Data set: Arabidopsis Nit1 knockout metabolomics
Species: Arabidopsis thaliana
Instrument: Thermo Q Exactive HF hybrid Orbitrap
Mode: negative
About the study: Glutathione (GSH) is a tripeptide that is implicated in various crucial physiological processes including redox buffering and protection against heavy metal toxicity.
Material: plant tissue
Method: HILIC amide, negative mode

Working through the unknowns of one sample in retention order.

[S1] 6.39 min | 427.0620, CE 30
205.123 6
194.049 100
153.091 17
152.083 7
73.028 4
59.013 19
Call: By mass alone: 59.013 C2H3O2-. Tentative formulas, best first: C17H19N2O7S2- 0.11. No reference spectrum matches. The spectrum may be mixed.

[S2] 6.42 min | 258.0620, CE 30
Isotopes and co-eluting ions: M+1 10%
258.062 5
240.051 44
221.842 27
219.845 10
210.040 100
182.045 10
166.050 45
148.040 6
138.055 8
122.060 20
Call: Tentative composition C10H12NO7-.

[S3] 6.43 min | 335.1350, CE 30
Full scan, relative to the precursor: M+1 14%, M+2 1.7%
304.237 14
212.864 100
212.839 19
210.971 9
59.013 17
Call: Composition C14H23O9-; not identified further. A better scan would help confirm this. Some main peaks are unassigned, so the spectrum may be mixed.

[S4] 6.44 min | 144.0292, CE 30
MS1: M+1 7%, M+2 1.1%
144.029 7 C5H6NO4- precursor
100.003 100 C3H2NO3- loss of C2H4O
72.008 22 C2H2NO2- loss of C3H4O2
Call: C5H6NO4-; most likely C5H7NO4 as [M-H]-. No structure assigned. A better scan would help confirm this. Confidence 0.78.

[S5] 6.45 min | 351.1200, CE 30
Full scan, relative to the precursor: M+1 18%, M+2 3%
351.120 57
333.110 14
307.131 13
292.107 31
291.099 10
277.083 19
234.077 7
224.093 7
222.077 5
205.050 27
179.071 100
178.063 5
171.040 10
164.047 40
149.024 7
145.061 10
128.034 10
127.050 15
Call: By mass alone: 128.034 C5H6NO3-. No confident formula. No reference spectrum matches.

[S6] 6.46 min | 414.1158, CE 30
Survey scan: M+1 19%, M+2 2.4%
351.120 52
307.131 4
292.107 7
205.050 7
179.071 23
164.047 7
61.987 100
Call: Tentative formulas, best first: C17H24N3O5S2- 0.20. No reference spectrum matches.

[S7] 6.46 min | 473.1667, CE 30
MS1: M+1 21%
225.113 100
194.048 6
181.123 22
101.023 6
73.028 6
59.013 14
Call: Tentative composition C21H29O12-. This ion alone may not settle the call.

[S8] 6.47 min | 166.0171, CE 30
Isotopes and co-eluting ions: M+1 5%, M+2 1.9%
166.017 100 C4H8NO4S- precursor
138.054 1
124.006 3 C2H6NO3S- taurine
122.060 1
106.980 9 C2H3O3S- loss of C2H5NO
102.055 2 C4H8NO2- loss of O2S
100.039 1 C4H6NO2- loss of H2O2S
80.964 2 HO3S- loss of C4H7NO
79.956 11
Call: Likely N-Acetyltaurine, CC(=O)NCCS(=O)(=O)O (C4H9NO4S, [M-H]-). Likely class: Organic sulfonic acids and derivatives. Confidence 0.75.
Possible structures for C4H9NO4S [M-H]- (probability): N-Acetyltaurine, CC(=O)NCCS(=O)(=O)O, p=0.75 | something else, p=0.25
